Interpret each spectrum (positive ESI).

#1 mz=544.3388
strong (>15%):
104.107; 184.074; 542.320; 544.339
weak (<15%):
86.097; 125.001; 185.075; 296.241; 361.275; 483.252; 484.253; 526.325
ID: Tentatively the lipid LPC 20:4 (C28H50NO7P, [M+H]+). Estimated probability 0.50. RT = 4.2 min.
Peak formulas, by exact mass: 544.339 C28H51NO7P+ precursor; 526.325 C28H49NO6P+ (loss of H2O); 361.275 C23H37O3+ (loss of C5H14NO4P); 184.074 C5H15NO4P+; 104.107 C5H14NO+; 86.097 C5H12N+

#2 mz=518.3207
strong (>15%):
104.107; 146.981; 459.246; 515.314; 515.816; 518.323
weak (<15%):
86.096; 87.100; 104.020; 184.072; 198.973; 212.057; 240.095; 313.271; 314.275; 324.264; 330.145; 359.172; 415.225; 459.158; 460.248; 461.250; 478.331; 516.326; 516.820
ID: Likely the lipid LPC 16:0 (C24H50NO7P, [M+Na]+). Estimated probability 0.88. RT = 4.4 min.
Peak formulas, by exact mass: 518.323 C24H50NNaO7P+ precursor; 478.331 C24H49NO6P+ (loss of HNaO); 459.246 C21H41NaO7P+ (loss of C3H9N); 146.981 C2H5NaO4P+; 104.107 C5H14NO+; 86.096 C5H12N+

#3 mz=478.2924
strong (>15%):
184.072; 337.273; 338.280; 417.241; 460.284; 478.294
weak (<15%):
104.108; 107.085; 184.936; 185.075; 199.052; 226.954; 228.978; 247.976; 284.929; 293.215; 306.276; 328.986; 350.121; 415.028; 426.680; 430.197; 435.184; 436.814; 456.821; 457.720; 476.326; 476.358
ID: Ion formula probably C23H45NO7P+. Likely class: Glycerophospholipids. Estimated probability 0.85. RT = 4.1 min.
Peak formulas, by exact mass: 478.294 C23H45NO7P+ precursor; 460.284 C23H43NO6P+ (loss of H2O); 417.241 C21H38O6P+ (loss of C2H7NO); 338.280 C17H41NO3P+ (loss of C6H4O4); 337.273 C21H37O3+ (loss of C2H8NO4P); 199.052 C9H12O3P+; 184.072 C5H15NO4P+; 107.085 C8H11+; 104.108 C5H14NO+

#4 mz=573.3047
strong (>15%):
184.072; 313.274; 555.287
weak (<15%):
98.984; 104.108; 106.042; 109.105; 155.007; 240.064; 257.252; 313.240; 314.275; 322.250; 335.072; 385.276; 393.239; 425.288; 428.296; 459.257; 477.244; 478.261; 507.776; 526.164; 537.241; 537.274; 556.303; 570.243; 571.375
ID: Tentatively the lipid LPI 16:0 (C25H49O12P, [M+H]+). Estimated probability 0.58. RT = 4.5 min.
Peak formulas, by exact mass: 459.257 C23H39O9+ (loss of C2H11O3P); 425.288 C24H41O6+ (loss of CH9O6P); 393.239 C19H38O6P+ (loss of C6H12O6); 335.072 C9H20O11P+; 313.274 C19H37O3+; 184.072 C9H12O4+•; 98.984 H4O4P+

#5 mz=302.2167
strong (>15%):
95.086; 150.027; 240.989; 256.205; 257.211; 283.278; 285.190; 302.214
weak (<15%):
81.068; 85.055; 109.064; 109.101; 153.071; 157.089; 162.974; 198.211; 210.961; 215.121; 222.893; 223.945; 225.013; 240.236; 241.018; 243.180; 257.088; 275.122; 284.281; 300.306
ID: Neutral losses: NH3 to 285.190. Fragments with one fitting formula: 95.086 C7H11+. RT = 4.1 min

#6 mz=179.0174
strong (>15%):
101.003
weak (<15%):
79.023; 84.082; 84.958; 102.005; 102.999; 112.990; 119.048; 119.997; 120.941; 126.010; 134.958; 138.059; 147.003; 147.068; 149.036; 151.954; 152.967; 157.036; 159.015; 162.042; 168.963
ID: Ion formula probably C4H12NaO2S2+. A better scan would help confirm this. Estimated probability 0.81. RT = 4.1 min.
Peak formulas, by exact mass: 101.003 C2H6NaOS+ (loss of C2H6OS)

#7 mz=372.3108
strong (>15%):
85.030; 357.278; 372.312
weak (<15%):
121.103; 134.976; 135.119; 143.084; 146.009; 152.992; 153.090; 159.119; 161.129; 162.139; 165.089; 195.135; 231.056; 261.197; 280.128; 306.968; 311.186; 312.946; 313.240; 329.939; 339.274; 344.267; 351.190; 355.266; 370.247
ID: Ion formula probably C21H42NO4+. A better scan would help confirm this. RT = 4.0 min

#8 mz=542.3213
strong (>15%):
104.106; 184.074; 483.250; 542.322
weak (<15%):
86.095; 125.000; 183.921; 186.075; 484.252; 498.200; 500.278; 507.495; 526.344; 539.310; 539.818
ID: Ion formula probably C26H50NNaO7P+. Likely class: Glycerophospholipids. Estimated probability 0.73. RT = 4.1 min.
Peak formulas, by exact mass: 542.322 C26H50NNaO7P+ precursor; 483.250 C23H41NaO7P+ (loss of C3H9N); 104.106 C5H14NO+

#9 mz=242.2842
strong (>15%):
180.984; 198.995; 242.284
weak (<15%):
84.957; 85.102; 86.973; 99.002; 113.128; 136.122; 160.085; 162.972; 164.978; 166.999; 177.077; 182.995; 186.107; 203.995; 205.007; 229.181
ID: Ion formula C16H36N+; adduct and structure open. RT = 4.5 min

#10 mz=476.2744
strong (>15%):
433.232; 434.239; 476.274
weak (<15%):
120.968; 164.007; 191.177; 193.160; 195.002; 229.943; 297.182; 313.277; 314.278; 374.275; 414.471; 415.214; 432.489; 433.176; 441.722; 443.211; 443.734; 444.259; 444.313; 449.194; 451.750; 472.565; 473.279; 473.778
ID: Tentatively the lipid LPE 16:0 (C21H44NO7P, [M+Na]+). A better scan would help confirm this. Estimated probability 0.69. RT = 4.4 min.
Peak formulas, by exact mass: 476.274 C21H44NNaO7P+ precursor; 433.232 C19H39NaO7P+ (loss of C2H5N); 195.002 C3H9NaO6P+; 120.968 C2H2O4P+

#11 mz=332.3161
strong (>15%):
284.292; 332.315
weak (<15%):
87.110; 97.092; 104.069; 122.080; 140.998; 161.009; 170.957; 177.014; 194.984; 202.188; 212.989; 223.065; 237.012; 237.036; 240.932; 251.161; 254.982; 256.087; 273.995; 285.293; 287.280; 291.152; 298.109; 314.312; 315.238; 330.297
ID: Ion formula probably C19H42NO3+. RT = 4.0 min

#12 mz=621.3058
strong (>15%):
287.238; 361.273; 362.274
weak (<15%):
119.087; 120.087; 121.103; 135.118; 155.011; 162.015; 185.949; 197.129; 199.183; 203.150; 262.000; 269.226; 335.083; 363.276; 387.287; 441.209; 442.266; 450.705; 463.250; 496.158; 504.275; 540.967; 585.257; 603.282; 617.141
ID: Tentatively the lipid LPI 20:4 (C29H49O12P, [M+H]+). Estimated probability 0.65. RT = 4.2 min.
Peak formulas, by exact mass: 441.209 C22H33O9+ (loss of C7H17O3P); 387.287 C25H39O3+; 361.273 C23H37O3+; 269.226 C20H29+; 197.129 C8H22O3P+; 155.011 C3H8O5P+; 135.118 C10H15+

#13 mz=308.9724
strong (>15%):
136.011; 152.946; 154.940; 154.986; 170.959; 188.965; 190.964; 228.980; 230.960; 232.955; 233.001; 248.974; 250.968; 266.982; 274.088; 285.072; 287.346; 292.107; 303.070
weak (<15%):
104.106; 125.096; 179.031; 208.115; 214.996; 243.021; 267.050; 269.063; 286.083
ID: Fragments with one fitting formula: 104.106 C5H14NO+. RT = 4.1 min

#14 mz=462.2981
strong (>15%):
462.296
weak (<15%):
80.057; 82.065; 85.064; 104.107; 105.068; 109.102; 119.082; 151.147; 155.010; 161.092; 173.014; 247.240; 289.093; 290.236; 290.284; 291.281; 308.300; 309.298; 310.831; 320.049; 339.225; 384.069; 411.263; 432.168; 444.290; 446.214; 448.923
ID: Ion formula probably C23H45NO6P+. This spectrum alone may not be enough to confirm it. RT = 4.3 min

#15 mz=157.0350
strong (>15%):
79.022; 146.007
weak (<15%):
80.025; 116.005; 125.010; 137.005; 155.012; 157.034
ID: Ion formula probably C4H13O2S2+. Estimated probability 0.89. RT = 4.3 min.
Peak formulas, by exact mass: 157.034 C4H13O2S2+ precursor; 125.010 C3H9OS2+ (loss of CH4O); 79.022 C2H7OS+ (loss of C2H6OS)

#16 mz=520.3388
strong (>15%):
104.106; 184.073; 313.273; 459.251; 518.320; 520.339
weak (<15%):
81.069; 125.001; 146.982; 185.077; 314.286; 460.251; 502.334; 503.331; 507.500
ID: Likely formula C26H50NO7P ([M+H]+, ion C26H51NO7P+). Likely class: Glycerophospholipids. Estimated probability 0.95. RT = 4.3 min.
Peak formulas, by exact mass: 520.339 C26H51NO7P+ precursor; 313.273 C19H37O3+; 184.073 C5H15NO4P+; 125.001 C2H6O4P+; 104.106 C5H14NO+

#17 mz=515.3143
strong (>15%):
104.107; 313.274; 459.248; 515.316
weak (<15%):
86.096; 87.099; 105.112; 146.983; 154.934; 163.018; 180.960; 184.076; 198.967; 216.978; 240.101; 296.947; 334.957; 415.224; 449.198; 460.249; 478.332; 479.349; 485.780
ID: Ion formula probably C26H47N2O6S+. Another ion of the same compound would help confirm this. RT = 4.5 min

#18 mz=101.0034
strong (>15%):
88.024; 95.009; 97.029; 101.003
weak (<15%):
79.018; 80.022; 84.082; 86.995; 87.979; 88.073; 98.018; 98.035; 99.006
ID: Not annotated. RT = 3.7 min

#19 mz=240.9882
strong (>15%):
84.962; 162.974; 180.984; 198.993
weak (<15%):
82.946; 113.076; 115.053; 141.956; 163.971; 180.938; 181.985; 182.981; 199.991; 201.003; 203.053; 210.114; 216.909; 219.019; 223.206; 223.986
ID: Likely inorganic or metal-containing ion. Estimated probability 0.80. RT = 3.9 min

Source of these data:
Organism or sample type: Mus musculus
MS platform: maXis
Preparation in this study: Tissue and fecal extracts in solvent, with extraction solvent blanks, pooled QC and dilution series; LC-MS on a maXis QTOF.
Data set: CalTech murine model autism study
MassIVE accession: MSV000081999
